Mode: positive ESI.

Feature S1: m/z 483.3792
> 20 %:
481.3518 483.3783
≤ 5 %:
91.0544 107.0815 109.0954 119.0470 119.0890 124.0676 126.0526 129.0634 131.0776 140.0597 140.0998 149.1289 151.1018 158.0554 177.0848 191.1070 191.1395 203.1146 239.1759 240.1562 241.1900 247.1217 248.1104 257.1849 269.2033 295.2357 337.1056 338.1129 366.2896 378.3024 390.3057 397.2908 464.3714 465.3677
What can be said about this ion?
Tentative composition C30H52NaO3+. A better scan would help confirm this. It comes off at 535 s.

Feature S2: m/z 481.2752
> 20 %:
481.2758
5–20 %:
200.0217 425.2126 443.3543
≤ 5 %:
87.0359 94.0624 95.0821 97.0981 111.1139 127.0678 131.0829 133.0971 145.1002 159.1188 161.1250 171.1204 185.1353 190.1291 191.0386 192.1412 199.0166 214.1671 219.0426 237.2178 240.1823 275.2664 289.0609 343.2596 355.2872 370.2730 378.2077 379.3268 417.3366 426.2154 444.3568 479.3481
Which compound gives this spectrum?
Tentative composition C24H42NaO8+. This ion alone may not settle the call. It comes off at 513 s.

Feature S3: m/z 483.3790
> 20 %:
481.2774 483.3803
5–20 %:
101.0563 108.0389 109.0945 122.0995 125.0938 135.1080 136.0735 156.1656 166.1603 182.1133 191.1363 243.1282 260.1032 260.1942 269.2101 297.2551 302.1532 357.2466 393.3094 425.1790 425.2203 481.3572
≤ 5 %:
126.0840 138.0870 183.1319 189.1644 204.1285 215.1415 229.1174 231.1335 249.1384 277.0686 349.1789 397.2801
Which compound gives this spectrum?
No confident match or formula. It comes off at 517 s.

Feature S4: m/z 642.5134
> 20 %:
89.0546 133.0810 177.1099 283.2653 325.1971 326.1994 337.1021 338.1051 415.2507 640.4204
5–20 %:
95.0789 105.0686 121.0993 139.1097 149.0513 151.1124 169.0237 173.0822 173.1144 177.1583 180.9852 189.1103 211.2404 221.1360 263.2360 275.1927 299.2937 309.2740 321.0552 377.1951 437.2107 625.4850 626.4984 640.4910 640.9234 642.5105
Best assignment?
Tentative composition C33H72NO10+. This spectrum alone may not be enough to confirm it. It comes off at 518 s.

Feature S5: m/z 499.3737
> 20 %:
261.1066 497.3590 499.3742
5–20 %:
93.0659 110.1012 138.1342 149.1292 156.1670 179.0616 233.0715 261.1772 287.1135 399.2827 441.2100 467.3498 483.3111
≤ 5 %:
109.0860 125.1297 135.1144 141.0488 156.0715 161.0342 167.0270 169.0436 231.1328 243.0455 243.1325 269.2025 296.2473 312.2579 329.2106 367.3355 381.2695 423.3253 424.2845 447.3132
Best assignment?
Tentative composition C30H52NaO4+. It comes off at 516 s.

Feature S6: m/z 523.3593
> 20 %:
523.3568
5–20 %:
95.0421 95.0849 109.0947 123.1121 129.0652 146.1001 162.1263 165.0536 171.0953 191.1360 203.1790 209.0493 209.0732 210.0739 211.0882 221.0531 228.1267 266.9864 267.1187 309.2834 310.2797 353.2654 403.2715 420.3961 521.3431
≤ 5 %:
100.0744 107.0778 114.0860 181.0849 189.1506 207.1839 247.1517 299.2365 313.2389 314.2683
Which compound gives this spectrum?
Tentative composition C28H52NaO7+. A better scan would help confirm this. It comes off at 542 s.

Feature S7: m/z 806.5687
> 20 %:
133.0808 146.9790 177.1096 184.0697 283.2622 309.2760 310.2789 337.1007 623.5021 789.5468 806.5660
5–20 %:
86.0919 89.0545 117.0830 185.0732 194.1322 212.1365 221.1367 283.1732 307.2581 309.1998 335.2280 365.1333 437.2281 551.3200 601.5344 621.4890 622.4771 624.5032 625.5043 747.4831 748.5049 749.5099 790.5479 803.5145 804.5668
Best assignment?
Tentative composition C46H81NO8P+. It comes off at 536 s.

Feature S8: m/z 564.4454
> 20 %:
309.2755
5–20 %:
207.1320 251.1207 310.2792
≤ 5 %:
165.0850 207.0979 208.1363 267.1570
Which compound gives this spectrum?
The ion is C30H62NO8+. Some main peaks are unassigned, so the spectrum may be mixed. It comes off at 533 s.

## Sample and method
Source: Homo sapiens
Instrument: maXis
Study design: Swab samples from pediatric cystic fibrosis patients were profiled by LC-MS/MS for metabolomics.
Clinical group: pediatric cystic fibrosis
Method: maXis LC-MS/MS
Project: Pediatric CF samples
Repository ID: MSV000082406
